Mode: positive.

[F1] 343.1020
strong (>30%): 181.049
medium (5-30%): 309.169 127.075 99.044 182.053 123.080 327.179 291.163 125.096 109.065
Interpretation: Tentative composition C15H19O9+. A better scan would help confirm this. Retention 3.1 min.
Peaks: m/z 99.044 C5H7O2+; m/z 109.065 C7H9O+; m/z 127.075 C7H11O2+; m/z 181.049 C9H9O4+

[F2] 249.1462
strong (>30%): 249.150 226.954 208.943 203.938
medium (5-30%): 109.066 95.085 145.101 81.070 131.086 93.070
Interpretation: Composition C15H21O3+; not identified further. Retention 3.1 min.

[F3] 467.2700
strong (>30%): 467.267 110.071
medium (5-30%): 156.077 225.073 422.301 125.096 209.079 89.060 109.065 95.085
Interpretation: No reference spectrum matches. No confident formula. By mass alone: 89.060 C4H9O2+. Commonly read as 89.060 (polyethylene glycol unit), though other structures fit. Retention 3.1 min.

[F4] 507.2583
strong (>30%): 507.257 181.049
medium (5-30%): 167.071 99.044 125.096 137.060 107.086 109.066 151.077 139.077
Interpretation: Tentative composition C27H39O9+. Retention 3.1 min.
Peaks: m/z 99.044 C5H7O2+; m/z 107.086 C8H11+; m/z 109.066 C7H9O+; m/z 137.060 C8H9O2+; m/z 167.071 C9H11O3+; m/z 181.049 C9H9O4+; m/z 507.257 C27H39O9+ precursor

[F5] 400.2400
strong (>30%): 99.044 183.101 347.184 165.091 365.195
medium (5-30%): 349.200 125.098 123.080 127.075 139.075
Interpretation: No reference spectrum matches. No confident formula. Retention 3.1 min.

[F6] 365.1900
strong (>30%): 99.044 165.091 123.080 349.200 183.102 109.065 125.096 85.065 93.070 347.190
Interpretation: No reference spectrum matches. No confident formula. By mass alone: 93.070 C7H9+. Retention 3.1 min.

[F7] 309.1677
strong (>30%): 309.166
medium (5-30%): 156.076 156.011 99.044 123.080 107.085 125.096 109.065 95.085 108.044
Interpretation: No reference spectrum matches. No confident formula. By mass alone: 107.085 C8H11+, 95.085 C7H11+. Retention 3.1 min.

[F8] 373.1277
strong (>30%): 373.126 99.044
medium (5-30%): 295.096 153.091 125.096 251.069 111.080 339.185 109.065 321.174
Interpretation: C20H21O7+; most likely C20H20O7 as [M+H]+. No structure assigned. A better scan would help confirm this. Retention 3.1 min.
Peaks: m/z 99.044 C5H7O2+; m/z 109.065 C7H9O+; m/z 111.080 C7H11O+; m/z 251.069 C16H11O3+; m/z 295.096 C18H15O4+; m/z 373.126 C20H21O7+ precursor

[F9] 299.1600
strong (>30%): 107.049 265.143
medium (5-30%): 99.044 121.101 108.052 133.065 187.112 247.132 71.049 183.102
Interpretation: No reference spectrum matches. No confident formula. Retention 3.1 min.

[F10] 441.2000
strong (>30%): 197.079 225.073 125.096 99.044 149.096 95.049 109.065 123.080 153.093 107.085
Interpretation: Tentative composition C24H29N2O6+. A better scan would help confirm this. Retention 3.1 min.
Peaks: m/z 95.049 C6H7O+; m/z 99.044 C5H7O2+; m/z 107.085 C8H11+; m/z 109.065 C7H9O+; m/z 149.096 C10H13O+

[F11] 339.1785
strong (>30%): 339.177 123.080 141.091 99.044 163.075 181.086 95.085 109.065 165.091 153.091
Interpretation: Tentative composition C18H27O6+. Retention 3.1 min.
Peaks: m/z 95.085 C7H11+; m/z 99.044 C5H7O2+; m/z 109.065 C7H9O+; m/z 141.091 C8H13O2+; m/z 163.075 C10H11O2+; m/z 165.091 C10H13O2+; m/z 181.086 C10H13O3+; m/z 339.177 C18H27O6+ precursor

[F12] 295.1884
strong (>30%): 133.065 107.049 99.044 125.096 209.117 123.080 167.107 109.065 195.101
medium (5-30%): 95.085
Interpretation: C17H27O4+; most likely C17H26O4 as [M+H]+. No structure assigned. Retention 3.1 min.
Peaks: m/z 95.085 C7H11+; m/z 99.044 C5H7O2+; m/z 107.049 C7H7O+; m/z 109.065 C7H9O+; m/z 133.065 C9H9O+; m/z 167.107 C10H15O2+; m/z 195.101 C11H15O3+; m/z 209.117 C12H17O3+

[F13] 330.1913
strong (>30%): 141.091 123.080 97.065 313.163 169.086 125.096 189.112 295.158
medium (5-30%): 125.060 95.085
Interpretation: C16H28NO6+; most likely C16H24O6 as [M+NH4]+. No structure assigned. Retention 3.1 min.
Peaks: m/z 95.085 C7H11+; m/z 97.065 C6H9O+; m/z 125.060 C7H9O2+; m/z 141.091 C8H13O2+; m/z 169.086 C9H13O3+; m/z 189.112 C9H17O4+; m/z 313.163 C16H25O6+

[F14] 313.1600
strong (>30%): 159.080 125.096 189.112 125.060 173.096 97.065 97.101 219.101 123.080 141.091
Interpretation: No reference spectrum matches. No confident formula. By mass alone: 97.101 C7H13+. Retention 3.2 min.

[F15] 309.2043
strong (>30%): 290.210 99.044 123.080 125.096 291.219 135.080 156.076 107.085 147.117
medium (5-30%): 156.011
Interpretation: Tentative composition C18H29O4+. A better scan would help confirm this. Retention 3.2 min.
Peaks: m/z 99.044 C5H7O2+; m/z 107.085 C8H11+; m/z 147.117 C11H15+

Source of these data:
Source: Homo sapiens
Acquired on: Q Exactive
Preparation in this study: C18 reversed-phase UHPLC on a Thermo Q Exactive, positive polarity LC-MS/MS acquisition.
Material: feces
Method: C18 RP-UHPLC, positive mode, Q Exactive
Title: ONR HumanStudy
Tags: Sleep
